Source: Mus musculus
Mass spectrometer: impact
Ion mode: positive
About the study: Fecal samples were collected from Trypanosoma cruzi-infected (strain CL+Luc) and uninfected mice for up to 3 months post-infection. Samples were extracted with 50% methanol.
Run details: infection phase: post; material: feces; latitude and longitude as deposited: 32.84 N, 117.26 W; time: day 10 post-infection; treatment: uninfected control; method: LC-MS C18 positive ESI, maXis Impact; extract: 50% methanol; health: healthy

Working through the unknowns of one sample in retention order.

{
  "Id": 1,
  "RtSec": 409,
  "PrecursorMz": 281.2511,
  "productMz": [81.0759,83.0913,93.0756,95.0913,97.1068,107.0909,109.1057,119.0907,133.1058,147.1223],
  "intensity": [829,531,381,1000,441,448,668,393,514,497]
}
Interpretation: Composition C18H33O2+; not identified further. Some main peaks are unassigned, so the spectrum may be mixed.

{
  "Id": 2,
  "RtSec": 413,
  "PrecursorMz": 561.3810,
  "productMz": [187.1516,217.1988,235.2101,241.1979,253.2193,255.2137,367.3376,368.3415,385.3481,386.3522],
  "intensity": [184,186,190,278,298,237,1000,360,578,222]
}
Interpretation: Tentative composition C33H53O7+. Another ion of the same compound would help confirm this.

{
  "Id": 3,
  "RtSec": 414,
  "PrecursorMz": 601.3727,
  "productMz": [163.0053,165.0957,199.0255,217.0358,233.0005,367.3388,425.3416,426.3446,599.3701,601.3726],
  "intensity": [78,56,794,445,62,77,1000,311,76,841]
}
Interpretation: Tentative composition C33H54NaO8+. Another ion of the same compound would help confirm this. Estimated probability 0.82.
Fragment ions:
- 425.3416 C27H46NaO2+
- 367.3388 C27H43+
- 217.0358 C8H9O7+
- 199.0255 C8H7O6+

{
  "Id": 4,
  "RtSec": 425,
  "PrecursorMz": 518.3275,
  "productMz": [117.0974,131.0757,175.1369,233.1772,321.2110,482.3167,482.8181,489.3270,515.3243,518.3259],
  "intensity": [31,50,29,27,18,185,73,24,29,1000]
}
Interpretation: Tentative composition C26H49NO7P+. This scan alone may not settle the call.

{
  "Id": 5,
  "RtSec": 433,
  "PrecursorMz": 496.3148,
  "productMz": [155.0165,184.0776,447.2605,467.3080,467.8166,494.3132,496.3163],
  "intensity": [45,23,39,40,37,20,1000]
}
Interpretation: Tentative composition C24H48O8P+. The selected precursor is its M+1 isotope peak.

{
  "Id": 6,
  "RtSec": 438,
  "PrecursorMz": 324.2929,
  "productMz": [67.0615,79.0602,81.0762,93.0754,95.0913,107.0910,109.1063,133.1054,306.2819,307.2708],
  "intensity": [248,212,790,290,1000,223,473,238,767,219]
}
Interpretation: Tentative composition C20H38NO2+. This scan alone may not settle the call. Some main peaks are unassigned, so the spectrum may be mixed.

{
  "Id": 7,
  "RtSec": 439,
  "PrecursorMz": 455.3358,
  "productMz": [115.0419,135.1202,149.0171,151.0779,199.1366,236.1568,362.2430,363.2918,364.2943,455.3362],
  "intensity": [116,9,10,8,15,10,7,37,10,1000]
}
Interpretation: Composition C24H48NaO6+; not identified further. This scan alone may not settle the call.

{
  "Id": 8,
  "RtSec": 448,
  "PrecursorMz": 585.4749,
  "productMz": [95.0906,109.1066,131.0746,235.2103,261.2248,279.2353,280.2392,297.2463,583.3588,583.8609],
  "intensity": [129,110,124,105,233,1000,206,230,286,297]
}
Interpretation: Tentative composition C34H65O7+. This scan alone may not settle the call. Some main peaks are unassigned, so the spectrum may be mixed.

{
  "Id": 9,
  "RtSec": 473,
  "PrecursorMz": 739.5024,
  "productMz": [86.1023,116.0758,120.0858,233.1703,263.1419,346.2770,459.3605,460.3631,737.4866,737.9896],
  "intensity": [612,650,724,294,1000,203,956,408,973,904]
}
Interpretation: Tentative composition C42H67N4O7+. This scan alone may not settle the call.

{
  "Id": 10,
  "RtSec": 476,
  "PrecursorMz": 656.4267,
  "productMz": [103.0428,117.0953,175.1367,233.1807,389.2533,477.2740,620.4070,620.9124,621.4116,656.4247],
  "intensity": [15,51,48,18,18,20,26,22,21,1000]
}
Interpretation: Precursor loses 2 H2O to 620.4070.

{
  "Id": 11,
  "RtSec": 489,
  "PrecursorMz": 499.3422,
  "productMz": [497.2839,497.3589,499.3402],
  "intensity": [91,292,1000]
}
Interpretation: Tentative composition C29H48NaO5+. This scan alone may not settle the call.

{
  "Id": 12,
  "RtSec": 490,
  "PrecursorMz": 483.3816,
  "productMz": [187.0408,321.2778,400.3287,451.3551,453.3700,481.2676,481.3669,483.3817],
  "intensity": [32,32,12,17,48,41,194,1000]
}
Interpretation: Tentative composition C30H52NaO3+. This scan alone may not settle the call.

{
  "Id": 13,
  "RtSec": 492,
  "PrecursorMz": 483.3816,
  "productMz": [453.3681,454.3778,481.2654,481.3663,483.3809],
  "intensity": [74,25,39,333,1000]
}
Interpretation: Tentative composition C30H52NaO3+. This scan alone may not settle the call.

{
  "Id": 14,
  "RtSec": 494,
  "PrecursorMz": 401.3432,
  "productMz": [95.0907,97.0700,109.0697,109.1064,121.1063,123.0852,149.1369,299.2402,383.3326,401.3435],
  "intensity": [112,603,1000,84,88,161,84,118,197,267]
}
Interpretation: C27H45O2+; most likely C27H44O2 as [M+H]+. No structure assigned. Some main peaks are unassigned, so the spectrum may be mixed.

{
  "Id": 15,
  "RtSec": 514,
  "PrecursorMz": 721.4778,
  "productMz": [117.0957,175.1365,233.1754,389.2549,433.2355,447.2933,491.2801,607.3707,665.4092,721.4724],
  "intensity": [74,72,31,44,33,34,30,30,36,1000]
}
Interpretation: Unknown.
